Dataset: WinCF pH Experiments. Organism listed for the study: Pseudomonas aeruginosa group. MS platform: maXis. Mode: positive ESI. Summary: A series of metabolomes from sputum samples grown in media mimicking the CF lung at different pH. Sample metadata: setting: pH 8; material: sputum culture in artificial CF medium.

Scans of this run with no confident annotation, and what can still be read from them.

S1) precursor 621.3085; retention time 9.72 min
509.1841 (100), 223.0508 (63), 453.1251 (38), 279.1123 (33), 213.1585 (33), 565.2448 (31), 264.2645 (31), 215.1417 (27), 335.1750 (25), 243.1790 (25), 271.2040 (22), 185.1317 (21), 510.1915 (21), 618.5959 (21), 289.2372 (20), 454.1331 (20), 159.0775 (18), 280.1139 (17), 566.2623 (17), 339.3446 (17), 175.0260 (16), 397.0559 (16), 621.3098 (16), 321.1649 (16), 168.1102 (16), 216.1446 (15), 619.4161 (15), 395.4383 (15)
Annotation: Composition C33H51O7P2+; not identified further. This scan alone may not settle the call.

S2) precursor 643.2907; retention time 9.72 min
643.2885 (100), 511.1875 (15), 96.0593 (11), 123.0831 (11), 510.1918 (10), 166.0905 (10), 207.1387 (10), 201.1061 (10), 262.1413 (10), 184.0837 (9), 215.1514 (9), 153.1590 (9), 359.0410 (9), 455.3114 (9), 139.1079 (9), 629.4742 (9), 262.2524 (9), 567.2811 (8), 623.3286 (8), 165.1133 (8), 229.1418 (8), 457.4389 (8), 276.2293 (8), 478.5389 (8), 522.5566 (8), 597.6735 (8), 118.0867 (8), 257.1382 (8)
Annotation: Best ion formula, uncertain: C33H50NaO7P2+. Another ion of the same compound would help confirm this.

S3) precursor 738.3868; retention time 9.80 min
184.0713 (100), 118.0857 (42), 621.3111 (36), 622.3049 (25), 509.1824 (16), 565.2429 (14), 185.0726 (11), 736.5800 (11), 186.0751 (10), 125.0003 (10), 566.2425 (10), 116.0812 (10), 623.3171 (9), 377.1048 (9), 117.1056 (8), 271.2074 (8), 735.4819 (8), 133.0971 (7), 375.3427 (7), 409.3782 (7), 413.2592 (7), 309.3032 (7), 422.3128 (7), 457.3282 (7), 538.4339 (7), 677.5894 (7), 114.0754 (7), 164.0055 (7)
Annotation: Small ions: 118.0857 C5H12NO2+, 116.0812 C4H10N3O+. No formula scored well. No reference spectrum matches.

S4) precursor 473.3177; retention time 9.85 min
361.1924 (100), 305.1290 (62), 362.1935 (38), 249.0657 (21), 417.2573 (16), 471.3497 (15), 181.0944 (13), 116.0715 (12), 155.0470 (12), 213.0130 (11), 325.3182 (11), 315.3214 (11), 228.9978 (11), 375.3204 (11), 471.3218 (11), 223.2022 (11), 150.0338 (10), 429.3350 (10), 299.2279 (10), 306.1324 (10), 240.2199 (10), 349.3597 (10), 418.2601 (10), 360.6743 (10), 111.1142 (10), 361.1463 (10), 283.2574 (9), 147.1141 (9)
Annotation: Best ion formula, uncertain: C29H46O3P+. This scan alone may not settle the call.

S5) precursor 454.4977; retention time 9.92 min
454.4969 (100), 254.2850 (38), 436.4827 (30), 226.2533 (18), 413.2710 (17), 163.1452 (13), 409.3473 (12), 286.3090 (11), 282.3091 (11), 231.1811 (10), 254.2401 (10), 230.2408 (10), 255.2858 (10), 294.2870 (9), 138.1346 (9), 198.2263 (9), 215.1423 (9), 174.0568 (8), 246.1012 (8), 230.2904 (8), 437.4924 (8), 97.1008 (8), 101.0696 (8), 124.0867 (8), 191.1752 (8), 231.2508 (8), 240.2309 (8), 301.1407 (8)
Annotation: Best ion formula, uncertain: C30H64NO+.

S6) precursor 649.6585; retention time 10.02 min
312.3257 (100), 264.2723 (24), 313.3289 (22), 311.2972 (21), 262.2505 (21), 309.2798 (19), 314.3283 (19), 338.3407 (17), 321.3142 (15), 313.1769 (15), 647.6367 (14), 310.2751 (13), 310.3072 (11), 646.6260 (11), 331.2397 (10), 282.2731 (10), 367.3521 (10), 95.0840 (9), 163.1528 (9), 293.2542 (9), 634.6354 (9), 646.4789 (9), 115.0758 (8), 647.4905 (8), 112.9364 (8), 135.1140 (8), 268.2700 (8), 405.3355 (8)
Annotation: Small ions: 115.0758 C6H11O2+. Formula candidates: C42H85N2O2+ (41% of fragment height). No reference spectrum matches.

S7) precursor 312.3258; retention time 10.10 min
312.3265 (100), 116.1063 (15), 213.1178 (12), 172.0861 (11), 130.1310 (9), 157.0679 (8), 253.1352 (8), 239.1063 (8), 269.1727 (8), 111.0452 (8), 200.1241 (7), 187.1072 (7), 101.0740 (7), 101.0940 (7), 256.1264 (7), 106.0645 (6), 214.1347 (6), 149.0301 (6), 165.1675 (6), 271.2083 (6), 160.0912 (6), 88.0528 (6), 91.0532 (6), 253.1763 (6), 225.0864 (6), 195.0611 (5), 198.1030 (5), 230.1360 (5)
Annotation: Best ion formula, uncertain: C20H42NO+.

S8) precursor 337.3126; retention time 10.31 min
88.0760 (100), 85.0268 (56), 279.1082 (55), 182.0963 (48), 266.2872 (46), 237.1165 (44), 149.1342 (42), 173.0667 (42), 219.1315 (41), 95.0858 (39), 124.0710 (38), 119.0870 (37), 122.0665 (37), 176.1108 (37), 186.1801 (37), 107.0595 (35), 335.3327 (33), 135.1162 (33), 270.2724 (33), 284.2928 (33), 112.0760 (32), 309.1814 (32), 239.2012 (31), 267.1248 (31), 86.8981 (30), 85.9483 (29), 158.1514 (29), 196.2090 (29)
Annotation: Best ion formula, uncertain: C22H41O2+. This scan alone may not settle the call. Some main peaks are unassigned, so the spectrum may be mixed.

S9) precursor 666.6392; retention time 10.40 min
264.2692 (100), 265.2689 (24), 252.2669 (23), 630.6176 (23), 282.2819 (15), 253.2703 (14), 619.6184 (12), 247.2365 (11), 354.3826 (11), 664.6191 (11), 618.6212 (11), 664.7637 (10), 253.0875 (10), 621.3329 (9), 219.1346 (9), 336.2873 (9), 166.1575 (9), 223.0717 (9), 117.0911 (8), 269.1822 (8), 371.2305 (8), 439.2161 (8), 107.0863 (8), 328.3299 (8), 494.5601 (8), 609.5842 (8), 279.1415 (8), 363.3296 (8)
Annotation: Probably Cer 42:1;O3, C42H83NO4, as [M+H]+. Estimated probability 0.74.
Fragment ions: 107.0863 C8H11+ | 117.0911 C6H13O2+ | 252.2669 C17H34N+ | 264.2692 C18H34N+ | 336.2873 C21H38NO2+ | 618.6212 C41H80NO2+ (loss of CH4O2) | 630.6176 C42H80NO2+ (loss of 2 H2O)

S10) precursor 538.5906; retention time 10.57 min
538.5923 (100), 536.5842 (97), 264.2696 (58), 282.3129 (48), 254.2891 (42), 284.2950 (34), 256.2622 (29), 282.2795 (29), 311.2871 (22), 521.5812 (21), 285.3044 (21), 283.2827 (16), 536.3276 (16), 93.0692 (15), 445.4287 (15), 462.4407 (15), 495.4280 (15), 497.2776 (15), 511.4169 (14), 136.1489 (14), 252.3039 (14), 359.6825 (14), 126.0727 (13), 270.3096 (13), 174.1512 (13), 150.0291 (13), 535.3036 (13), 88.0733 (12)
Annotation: Best ion formula, uncertain: C36H76NO+. This scan alone may not settle the call. Some main peaks are unassigned, so the spectrum may be mixed.

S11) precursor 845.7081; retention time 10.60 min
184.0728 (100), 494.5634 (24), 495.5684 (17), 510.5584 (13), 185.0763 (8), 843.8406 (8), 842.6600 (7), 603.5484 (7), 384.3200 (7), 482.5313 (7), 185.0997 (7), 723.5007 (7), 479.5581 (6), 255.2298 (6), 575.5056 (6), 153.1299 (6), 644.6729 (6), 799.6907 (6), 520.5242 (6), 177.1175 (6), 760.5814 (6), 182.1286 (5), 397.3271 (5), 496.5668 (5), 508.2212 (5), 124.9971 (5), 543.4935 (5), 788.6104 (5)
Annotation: Probably PC O-40:2, C48H94NO7P, as [M+NH4]+. Estimated probability 0.74.
Fragment ions: 124.9971 C4HN2O3+ | 255.2298 C16H31O2+ | 482.5313 C32H68NO+ | 494.5634 C34H72N+ | 510.5584 C34H72NO+ | 603.5484 C36H76O4P+ | 644.6729 C44H86NO+

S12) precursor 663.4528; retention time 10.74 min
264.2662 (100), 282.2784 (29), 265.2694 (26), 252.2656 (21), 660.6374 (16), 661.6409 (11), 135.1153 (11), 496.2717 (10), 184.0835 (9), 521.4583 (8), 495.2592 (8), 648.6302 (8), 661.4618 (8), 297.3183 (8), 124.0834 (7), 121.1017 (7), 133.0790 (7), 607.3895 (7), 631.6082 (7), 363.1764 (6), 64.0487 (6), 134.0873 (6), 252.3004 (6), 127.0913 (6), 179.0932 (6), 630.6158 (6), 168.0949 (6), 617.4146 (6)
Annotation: Composition C42H64O4P+; not identified further. This scan alone may not settle the call. Some main peaks are unassigned, so the spectrum may be mixed.

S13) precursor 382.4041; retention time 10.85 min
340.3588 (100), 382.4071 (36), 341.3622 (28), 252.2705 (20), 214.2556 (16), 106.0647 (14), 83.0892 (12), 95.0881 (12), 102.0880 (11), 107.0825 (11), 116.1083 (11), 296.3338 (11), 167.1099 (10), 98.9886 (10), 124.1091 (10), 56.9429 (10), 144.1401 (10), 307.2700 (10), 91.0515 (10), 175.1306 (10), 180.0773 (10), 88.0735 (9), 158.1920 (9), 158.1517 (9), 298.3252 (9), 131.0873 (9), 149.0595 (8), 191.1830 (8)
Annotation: Best ion formula, uncertain: C25H52NO+.

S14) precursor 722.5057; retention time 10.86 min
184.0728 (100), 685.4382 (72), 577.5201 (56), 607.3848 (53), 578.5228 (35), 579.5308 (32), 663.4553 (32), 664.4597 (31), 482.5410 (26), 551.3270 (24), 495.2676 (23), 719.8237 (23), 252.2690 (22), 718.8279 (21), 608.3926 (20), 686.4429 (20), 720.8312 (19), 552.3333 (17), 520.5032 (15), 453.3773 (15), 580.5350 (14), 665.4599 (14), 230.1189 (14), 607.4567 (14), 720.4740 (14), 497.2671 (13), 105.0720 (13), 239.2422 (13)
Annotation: Best ion formula, uncertain: C39H74NNaO7P+. Another ion of the same compound would help confirm this.

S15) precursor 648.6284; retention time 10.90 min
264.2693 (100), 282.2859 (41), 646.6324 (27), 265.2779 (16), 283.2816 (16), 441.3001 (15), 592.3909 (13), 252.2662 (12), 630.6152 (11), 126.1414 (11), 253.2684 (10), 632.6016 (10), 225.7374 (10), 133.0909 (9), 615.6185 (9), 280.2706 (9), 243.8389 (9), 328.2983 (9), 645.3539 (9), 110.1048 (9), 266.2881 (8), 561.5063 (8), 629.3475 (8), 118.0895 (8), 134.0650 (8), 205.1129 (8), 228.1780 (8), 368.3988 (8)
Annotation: Probably Cer 42:2;O2, C42H81NO3, as [M+H]+.
